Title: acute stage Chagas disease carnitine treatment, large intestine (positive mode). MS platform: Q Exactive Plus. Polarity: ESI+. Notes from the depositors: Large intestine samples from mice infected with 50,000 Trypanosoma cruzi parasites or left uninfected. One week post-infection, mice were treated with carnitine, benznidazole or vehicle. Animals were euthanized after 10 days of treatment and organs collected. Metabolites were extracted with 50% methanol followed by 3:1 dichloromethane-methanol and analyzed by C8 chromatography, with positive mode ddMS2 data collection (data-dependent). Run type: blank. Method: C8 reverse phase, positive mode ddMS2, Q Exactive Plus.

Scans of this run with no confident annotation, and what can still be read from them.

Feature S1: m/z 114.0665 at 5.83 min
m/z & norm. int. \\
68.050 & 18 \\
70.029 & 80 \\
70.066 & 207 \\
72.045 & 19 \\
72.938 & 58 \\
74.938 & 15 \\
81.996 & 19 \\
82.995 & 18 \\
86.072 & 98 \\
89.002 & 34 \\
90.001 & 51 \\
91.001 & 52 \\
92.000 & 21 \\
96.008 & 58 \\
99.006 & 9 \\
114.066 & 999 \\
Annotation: Ion formula C4H8N3O+; adduct and structure open.

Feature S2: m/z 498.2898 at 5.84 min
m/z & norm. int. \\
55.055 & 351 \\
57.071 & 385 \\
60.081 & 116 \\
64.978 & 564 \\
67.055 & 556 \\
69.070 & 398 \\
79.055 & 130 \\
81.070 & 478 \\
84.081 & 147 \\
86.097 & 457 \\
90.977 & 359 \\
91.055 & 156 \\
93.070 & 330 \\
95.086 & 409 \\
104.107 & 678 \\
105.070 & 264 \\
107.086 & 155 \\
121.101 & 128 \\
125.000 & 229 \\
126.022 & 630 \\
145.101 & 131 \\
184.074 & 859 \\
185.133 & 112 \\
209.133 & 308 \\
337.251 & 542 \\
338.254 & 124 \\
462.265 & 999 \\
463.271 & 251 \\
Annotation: Low-mass fragments fit 107.086 C8H11+, 105.070 C8H9+, 104.107 C5H14NO+, 95.086 C7H11+, 93.070 C7H9+, 91.055 C7H7+, 86.097 C5H12N+, 84.081 C5H10N+, 81.070 C6H9+, 79.055 C6H7+, 69.070 C5H9+, 67.055 C5H7+, 60.081 C3H10N+, 57.071 C4H9+, 55.055 C4H7+. Often a marker: 104.107 (choline), 91.055 (benzyl or tropylium); isomers are possible.

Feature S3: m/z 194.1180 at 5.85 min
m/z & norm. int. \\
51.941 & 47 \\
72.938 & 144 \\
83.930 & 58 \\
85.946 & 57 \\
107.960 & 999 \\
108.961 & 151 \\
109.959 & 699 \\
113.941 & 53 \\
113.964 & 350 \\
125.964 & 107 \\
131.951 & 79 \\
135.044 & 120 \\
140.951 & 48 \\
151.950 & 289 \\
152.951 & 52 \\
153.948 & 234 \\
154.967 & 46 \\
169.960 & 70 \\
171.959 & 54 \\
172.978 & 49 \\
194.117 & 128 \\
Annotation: Tentative composition C11H16NO2+. This scan alone may not settle the call. Some main peaks are unassigned, so the spectrum may be mixed.

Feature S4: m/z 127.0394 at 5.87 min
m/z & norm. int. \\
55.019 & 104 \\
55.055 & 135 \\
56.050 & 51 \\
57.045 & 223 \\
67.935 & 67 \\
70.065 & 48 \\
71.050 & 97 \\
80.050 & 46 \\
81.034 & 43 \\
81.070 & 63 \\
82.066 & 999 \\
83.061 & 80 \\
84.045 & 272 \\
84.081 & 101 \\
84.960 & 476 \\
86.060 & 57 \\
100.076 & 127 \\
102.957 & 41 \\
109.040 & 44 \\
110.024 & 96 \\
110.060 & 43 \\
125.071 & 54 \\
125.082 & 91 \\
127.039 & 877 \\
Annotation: Low-mass fragments fit 71.050 C4H7O+, 57.045 C2H5N2+, 55.055 C4H7+, 55.019 C3H3O+.

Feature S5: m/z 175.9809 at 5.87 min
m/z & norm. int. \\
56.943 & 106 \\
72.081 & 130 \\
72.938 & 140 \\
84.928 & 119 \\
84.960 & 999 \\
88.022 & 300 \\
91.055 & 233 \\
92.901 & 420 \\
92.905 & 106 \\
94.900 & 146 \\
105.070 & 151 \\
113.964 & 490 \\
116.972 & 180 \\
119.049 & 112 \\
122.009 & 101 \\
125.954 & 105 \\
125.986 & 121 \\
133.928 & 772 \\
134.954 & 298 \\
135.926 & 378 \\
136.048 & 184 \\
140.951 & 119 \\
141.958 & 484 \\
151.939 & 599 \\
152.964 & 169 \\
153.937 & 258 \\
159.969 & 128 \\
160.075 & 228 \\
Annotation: Likely inorganic or metal-containing ion. Confidence 0.80.

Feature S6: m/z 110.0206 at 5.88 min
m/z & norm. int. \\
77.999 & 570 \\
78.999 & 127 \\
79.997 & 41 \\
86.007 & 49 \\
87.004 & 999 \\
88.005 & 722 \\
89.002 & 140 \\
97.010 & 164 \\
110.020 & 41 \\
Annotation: Probably not a sample metabolite as such: magnesium adduct ion, MgC2H4N3O+. This scan alone may not settle the call. Confidence 0.89.

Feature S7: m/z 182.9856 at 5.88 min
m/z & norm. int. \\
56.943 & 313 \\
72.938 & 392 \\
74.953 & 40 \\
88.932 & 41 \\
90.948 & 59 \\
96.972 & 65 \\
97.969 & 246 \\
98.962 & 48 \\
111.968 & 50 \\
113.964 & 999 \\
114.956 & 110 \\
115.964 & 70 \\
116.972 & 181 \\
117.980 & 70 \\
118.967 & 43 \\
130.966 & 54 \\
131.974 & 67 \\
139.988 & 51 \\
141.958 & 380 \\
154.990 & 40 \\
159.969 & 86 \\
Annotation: Likely inorganic or metal-containing ion. Confidence 0.80.

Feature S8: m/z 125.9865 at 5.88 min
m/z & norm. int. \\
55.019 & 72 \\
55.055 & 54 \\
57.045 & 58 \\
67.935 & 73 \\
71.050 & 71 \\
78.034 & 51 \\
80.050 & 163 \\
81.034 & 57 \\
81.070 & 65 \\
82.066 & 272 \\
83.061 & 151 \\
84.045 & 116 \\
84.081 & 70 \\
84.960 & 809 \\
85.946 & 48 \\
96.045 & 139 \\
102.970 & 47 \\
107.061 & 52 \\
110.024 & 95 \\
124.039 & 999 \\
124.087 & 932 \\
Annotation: Unknown.
